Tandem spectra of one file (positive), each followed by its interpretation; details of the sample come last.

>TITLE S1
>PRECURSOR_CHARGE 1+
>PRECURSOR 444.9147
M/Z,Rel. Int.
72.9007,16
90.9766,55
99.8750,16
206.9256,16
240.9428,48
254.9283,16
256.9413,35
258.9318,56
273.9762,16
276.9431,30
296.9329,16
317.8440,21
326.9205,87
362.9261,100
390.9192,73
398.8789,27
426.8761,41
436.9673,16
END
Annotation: Likely inorganic or metal-containing ion. Confidence 0.65. It comes off at 0.7 min.

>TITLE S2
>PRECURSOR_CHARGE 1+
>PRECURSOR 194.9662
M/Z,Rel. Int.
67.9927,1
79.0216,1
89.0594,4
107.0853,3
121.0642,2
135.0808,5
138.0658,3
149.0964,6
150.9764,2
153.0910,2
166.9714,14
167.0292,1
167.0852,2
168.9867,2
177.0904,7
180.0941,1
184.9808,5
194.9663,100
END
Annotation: Precursor loses CO to 166.9714, CO2 to 150.9764. Formula: undetermined. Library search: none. It comes off at 1.0 min.

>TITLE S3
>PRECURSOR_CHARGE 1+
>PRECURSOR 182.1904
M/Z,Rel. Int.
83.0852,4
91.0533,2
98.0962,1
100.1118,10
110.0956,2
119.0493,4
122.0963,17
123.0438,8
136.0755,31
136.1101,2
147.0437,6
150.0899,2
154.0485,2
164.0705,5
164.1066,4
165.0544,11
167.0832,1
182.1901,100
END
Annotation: Tentative composition C12H24N+. It comes off at 1.0 min.

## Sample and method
Source given for the study: environmental samples
Instrument: Q Exactive
Study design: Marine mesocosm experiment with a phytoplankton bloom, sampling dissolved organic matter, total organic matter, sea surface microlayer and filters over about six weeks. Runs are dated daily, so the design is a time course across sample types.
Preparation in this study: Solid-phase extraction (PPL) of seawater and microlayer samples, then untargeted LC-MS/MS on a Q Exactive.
Sample: extract: solid-phase extraction (PPL); setting: seaspray mesocosm; material: filter
Project: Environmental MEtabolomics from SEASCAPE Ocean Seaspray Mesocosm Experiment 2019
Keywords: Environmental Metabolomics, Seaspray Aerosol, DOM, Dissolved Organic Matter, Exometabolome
